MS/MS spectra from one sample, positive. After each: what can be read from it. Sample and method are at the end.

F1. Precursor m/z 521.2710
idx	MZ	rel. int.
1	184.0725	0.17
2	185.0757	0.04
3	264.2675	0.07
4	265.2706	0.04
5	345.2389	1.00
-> C26H42NaO9+; most likely C26H42O9 as [M+Na]+. No structure assigned. Retention time: 753 s.

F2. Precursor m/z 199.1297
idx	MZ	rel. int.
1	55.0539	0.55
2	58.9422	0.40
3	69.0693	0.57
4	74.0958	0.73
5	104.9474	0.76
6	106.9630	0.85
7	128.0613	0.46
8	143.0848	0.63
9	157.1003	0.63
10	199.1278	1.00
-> By mass alone: 74.0958 C4H12N+. Retention time: 754 s.

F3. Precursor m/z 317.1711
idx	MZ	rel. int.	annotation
1	81.0691	0.14	C6H9+
2	93.0692	0.14	C7H9+
3	95.0849	0.20	C7H11+
4	107.0849	0.10	C8H11+
5	109.1004	0.12	C8H13+
6	119.0851	0.09	C9H11+
7	133.1005	0.13	C10H13+
8	145.1006	0.11	C11H13+
9	299.1986	0.10
10	317.1714	1.00	precursor
-> C17H26NaO4+; most likely C17H26O4 as [M+Na]+. No structure assigned. Estimated probability 0.74. Retention time: 756 s.

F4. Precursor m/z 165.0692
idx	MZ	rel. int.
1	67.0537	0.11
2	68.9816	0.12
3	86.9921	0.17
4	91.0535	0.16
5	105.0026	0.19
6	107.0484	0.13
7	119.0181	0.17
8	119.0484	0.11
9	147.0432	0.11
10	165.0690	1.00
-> Tentative composition C13H9+. This scan alone may not settle the call. Retention time: 754 s.

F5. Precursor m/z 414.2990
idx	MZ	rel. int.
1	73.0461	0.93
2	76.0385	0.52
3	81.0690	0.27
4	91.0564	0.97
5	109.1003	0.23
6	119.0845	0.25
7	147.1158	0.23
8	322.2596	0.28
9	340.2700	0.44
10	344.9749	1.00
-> Composition C26H40NO3+; not identified further. Much of the strong signal is not assigned to this ion. Retention time: 754 s.

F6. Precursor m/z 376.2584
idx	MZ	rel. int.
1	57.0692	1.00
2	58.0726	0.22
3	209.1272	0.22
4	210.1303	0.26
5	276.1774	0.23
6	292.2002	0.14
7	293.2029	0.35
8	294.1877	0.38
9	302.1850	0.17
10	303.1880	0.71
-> [M+H]+ of C21H33N3O3; best candidate, uncertain: CC(C)(C)C(=O)Nc1cc(NC(=O)C(C)(C)C)cc(NC(=O)C(C)(C)C)c1. Retention time: 755 s.

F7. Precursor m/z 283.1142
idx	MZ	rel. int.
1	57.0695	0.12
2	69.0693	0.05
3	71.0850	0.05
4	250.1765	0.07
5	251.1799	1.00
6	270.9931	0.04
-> Tentative composition C12H20NaO6+. The call may need more than this one scan. Much of the strong signal is not assigned to this ion. Retention time: 751 s.

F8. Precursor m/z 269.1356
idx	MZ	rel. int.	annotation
1	69.0692	0.71	C5H9+
2	81.0690	0.74	C6H9+
3	93.0689	1.00	C7H9+
4	95.0845	0.64	C7H11+
5	107.0844	0.56	C8H11+
6	119.0844	0.50	C9H11+
7	121.1001	0.43	C9H13+
8	157.0999	0.43
9	195.1001	0.41	C11H15O3+
10	213.1621	0.39
-> Tentative composition C12H22NaO5+. The call may need more than this one scan. Estimated probability 0.56. Retention time: 753 s.

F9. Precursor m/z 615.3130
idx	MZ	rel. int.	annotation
1	202.0829	0.46	C10H13NNaO2+
2	241.0960	0.60	C14H13N2O2+
3	283.1064	0.29
4	299.1378	0.37
5	301.1170	1.00
6	313.1508	0.75	C16H22N2NaO3+
7	325.1508	0.30	C17H22N2NaO3+
8	327.1326	0.25
9	329.1119	0.44
10	524.2026	0.29
-> C33H44N4NaO6+; most likely C33H44N4O6 as [M+Na]+. No structure assigned. Likely class: Tetrapyrroles and derivatives. This scan alone may not settle the call. Estimated probability 0.71. Retention time: 757 s.
Structure candidates for C33H44N4O6 [M+Na]+, most likely first: Urobilinogen, CCC1=C(C)C(Cc2[nH]c(Cc3[nH]c(CC4NC(=O)C(C)=C4CC)c(C)c3CCC(=O)O)c(CCC(=O)O)c2C)NC1=O 29% | not listed 71%

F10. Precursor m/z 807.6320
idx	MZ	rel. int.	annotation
1	71.0725	0.11
2	86.0959	0.84	C5H12N+
3	124.9992	0.07
4	146.9811	0.61	C2H5NaO4P+
5	184.0726	0.83
6	185.0760	0.10
7	584.5752	0.05
8	624.5667	1.00
9	748.5581	0.28	C42H80NNaO6P+
-> C45H89N2NaO6P+; most likely C45H89N2O6P as [M+Na]+. No structure assigned. Estimated probability 0.76. Retention time: 753 s.

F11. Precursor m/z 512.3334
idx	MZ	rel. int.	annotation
1	60.0806	0.05	C3H10N+
2	86.0960	0.14	C5H12N+
3	104.1065	0.74	C5H14NO+
4	124.9994	0.05	C2H6O4P+
5	184.0729	1.00	C5H15NO4P+
6	494.3235	0.05
7	512.3340	0.15	precursor
-> Tentatively the lipid LPC 16:0;O (C24H50NO8P, [M+H]+). Estimated probability 0.99. Retention time: 755 s.

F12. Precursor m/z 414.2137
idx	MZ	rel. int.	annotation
1	76.0386	1.00	C2H6NO2+
2	91.0565	0.57
3	95.0848	0.36	C7H11+
4	158.0803	0.52	C7H12NO3+
5	201.1626	0.52	C15H21+
6	215.1785	0.63	C16H23+
7	321.2569	0.66
8	339.2672	0.98
9	344.9754	0.64
10	414.2194	0.40
-> C21H33KN3O3+; most likely C21H33N3O3 as [M+K]+. No structure assigned. Another ion of the same compound would help confirm this. Estimated probability 0.81. Retention time: 756 s.

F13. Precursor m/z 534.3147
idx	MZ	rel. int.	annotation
1	86.0956	0.19	C5H12N+
2	104.1060	1.00	C5H14NO+
3	146.9806	0.22	C2H5NaO4P+
4	184.0719	0.18
5	351.2492	0.11	C19H36NaO4+
6	475.2408	0.43	C21H41NaO8P+
7	534.3147	0.12	precursor
-> Tentatively the lipid LPC 16:0;O (C24H50NO8P, [M+Na]+). Estimated probability 0.96. Retention time: 757 s.

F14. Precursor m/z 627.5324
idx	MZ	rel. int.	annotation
1	57.0694	0.72	C4H9+
2	67.0536	0.45	C5H7+
3	71.0849	0.54	C5H11+
4	81.0691	0.50	C6H9+
5	85.1004	0.35	C6H13+
6	91.0534	0.49	C7H7+
7	95.0847	0.59	C7H11+
8	105.0690	0.32	C8H9+
9	119.0846	0.33	C9H11+
10	341.3038	1.00	C21H41O3+
-> Tentative composition C41H71O4+. Estimated probability 0.51. Retention time: 756 s.

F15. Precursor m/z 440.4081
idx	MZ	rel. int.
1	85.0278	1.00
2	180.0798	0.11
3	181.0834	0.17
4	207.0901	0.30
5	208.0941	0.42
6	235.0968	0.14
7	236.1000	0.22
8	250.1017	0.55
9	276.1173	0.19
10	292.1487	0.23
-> Tentative composition C27H54NO3+. This scan alone may not settle the call. Much of the strong signal is not assigned to this ion. Retention time: 750 s.

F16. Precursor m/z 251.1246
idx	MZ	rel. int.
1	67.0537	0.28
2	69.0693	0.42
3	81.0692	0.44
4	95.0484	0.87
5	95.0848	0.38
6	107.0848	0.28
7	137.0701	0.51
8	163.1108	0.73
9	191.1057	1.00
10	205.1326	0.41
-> By mass alone: 107.0848 C8H11+, 95.0848 C7H11+, 95.0484 C6H7O+, 81.0692 C6H9+, 69.0693 C5H9+, 67.0537 C5H7+. Formula candidates: C12H20NaO4+, score 0.08. Retention time: 752 s.

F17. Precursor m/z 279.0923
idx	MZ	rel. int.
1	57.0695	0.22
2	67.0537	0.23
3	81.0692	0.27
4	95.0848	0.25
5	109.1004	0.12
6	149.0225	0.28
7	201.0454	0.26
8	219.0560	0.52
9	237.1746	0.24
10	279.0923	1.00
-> Tentative composition C18H16OP+. Retention time: 754 s.

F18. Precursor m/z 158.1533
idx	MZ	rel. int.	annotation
1	55.0538	0.11	C4H7+
2	57.0694	0.98	C4H9+
3	70.0646	0.13	C4H8N+
4	81.0329	0.11
5	98.0594	0.19
6	102.0543	0.14
7	102.0907	0.87	C5H12NO+
8	112.0750	0.13
9	143.0831	0.14
10	158.1533	1.00	precursor
-> C9H20NO+; most likely C9H19NO as [M+H]+. No structure assigned. Estimated probability 0.74. Retention time: 755 s.

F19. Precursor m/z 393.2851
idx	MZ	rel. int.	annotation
1	57.0693	0.08	C4H9+
2	292.2000	0.05	C16H26N3O2+
3	293.1844	0.05	C16H25N2O3+
4	295.3173	0.14
5	302.1848	0.10
6	376.2581	1.00	C21H34N3O3+
-> [M+NH4]+ of C21H33N3O3; best candidate, uncertain: CC(C)(C)C(=O)Nc1cc(NC(=O)C(C)(C)C)cc(NC(=O)C(C)(C)C)c1. Likely class: Benzene and substituted derivatives. Estimated probability 0.57. Retention time: 755 s.
Structure candidates for C21H33N3O3 [M+NH4]+, most likely first: CC(C)(C)C(=O)Nc1cc(NC(=O)C(C)(C)C)cc(NC(=O)C(C)(C)C)c1 57% | not listed 43%

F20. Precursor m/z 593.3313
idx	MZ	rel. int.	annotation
1	124.0753	0.09	C7H10NO+
2	180.1014	1.00	C10H14NO2+
3	303.1697	0.44
4	343.1644	0.09
5	344.1718	0.10	C19H24N2O4+•
6	468.2477	0.05
-> [M+H]+ of C33H44N4O6, probably Urobilinogen, CCC1=C(C)C(Cc2[nH]c(Cc3[nH]c(CC4NC(=O)C(C)=C4CC)c(C)c3CCC(=O)O)c(CCC(=O)O)c2C)NC1=O. Likely class: Tetrapyrroles and derivatives. Estimated probability 0.70. Retention time: 756 s.
Structure candidates for C33H44N4O6 [M+H]+, most likely first: Urobilinogen, CCC1=C(C)C(Cc2[nH]c(Cc3[nH]c(CC4NC(=O)C(C)=C4CC)c(C)c3CCC(=O)O)c(CCC(=O)O)c2C)NC1=O 70% | CCC1=C(C)C(Cc2[nH]c(Cc3[nH]c(CC4NC(=O)C(CC)=C4C)c(C)c3CCC(=O)O)c(CCC(=O)O)c2C)NC1=O 6% | not listed 24%

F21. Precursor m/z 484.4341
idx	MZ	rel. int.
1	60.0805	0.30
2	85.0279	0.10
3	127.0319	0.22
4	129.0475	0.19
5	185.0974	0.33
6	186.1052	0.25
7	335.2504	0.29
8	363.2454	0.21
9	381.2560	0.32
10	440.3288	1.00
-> Tentative composition C29H58NO4+. This scan alone may not settle the call. Much of the strong signal is not assigned to this ion. Retention time: 757 s.

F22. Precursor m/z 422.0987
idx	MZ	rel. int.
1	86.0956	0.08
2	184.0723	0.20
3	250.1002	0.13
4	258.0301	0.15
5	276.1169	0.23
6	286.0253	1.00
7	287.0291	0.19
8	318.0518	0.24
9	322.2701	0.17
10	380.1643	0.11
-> [M+H]+ of C20H20ClNO7, probably O-Des[2-aminoethyl]-O-carboxymethyl dehydroamlodipine, CCOC(=O)c1c(COCC(=O)O)nc(C)c(C(=O)OC)c1-c1ccccc1Cl. Retention time: 750 s.

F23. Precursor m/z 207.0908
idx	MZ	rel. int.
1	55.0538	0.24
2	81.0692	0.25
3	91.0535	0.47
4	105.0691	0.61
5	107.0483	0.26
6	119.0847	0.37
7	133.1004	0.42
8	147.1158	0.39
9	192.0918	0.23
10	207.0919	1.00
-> By mass alone: 147.1158 C11H15+, 133.1004 C10H13+, 119.0847 C9H11+, 105.0691 C8H9+, 91.0535 C7H7+, 55.0538 C4H7+. Retention time: 751 s.

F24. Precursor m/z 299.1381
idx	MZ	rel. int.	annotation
1	81.0691	0.15	C6H9+
2	95.0847	0.11	C7H11+
3	109.0639	0.19	C7H9O+
4	211.1218	0.11	C14H15N2+
5	212.1298	0.13	C14H16N2+•
6	225.1010	0.20	C14H13N2O+
7	239.1167	0.20	C15H15N2O+
8	240.1248	0.15	C15H16N2O+•
9	271.1430	0.19	C16H19N2O2+
10	299.1378	1.00	precursor
-> C17H19N2O3+; most likely C17H18N2O3 as [M+H]+. No structure assigned. This scan alone may not settle the call. Estimated probability 0.88. Retention time: 755 s.

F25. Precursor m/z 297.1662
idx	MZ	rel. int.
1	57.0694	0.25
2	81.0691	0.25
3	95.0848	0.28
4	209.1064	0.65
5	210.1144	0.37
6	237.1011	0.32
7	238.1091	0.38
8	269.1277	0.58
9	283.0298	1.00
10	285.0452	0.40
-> Tentative composition C14H26NaO5+. The call may need more than this one scan. Retention time: 757 s.

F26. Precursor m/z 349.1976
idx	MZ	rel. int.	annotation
1	57.0695	0.05	C4H9+
2	95.0852	0.06	C7H11+
3	121.1002	0.05	C9H13+
4	139.0144	0.09
5	153.0148	0.32	C5H6NaO4+
6	185.0950	0.12	C13H13O+
7	191.0313	0.15
8	272.9804	0.08
9	321.1168	0.07
10	349.1955	1.00	precursor
-> Tentative composition C18H30NaO5+. Estimated probability 0.53. Retention time: 754 s.

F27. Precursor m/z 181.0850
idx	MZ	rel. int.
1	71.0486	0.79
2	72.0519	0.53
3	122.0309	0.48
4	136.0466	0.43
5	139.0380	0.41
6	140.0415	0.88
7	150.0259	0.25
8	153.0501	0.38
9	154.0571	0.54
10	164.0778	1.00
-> Tentative composition C10H13O3+. This scan alone may not settle the call. Much of the strong signal is not assigned to this ion. Retention time: 753 s.

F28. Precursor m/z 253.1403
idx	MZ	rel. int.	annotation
1	55.0538	0.12	C4H7+
2	57.0695	0.13	C4H9+
3	81.0692	0.17	C6H9+
4	93.0692	0.14	C7H9+
5	95.0850	0.22	C7H11+
6	98.9835	1.00
7	179.1058	0.13	C11H15O2+
8	207.1007	0.23
9	225.0971	0.12
10	253.1382	0.28	precursor
-> Tentative composition C12H22NaO4+. The call may need more than this one scan. Estimated probability 0.79. Retention time: 753 s.

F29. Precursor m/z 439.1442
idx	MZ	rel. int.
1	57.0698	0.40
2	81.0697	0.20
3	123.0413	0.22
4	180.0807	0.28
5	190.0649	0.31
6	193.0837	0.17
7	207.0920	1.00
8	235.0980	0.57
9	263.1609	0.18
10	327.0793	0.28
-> By mass alone: 81.0697 C6H9+, 57.0698 C4H9+. Retention time: 751 s.

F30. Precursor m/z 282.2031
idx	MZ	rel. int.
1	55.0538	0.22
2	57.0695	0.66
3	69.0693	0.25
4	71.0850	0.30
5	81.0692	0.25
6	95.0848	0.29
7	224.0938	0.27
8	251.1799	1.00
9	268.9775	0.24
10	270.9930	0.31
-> By mass alone: 81.0692 C6H9+, 71.0850 C5H11+, 69.0693 C5H9+, 57.0695 C4H9+, 55.0538 C4H7+. Retention time: 752 s.

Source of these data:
Organism: Homo sapiens
Mass spectrometer: Orbitrap Fusion Lumos
Study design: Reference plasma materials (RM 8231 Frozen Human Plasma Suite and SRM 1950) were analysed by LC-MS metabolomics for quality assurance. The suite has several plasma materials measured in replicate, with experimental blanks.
Method: C18 HSS T3, positive mode
Group: suite 1 material C
Extract: cold ethanol protein precipitation
Material: plasma (NIST RM 8231 suite)
Project: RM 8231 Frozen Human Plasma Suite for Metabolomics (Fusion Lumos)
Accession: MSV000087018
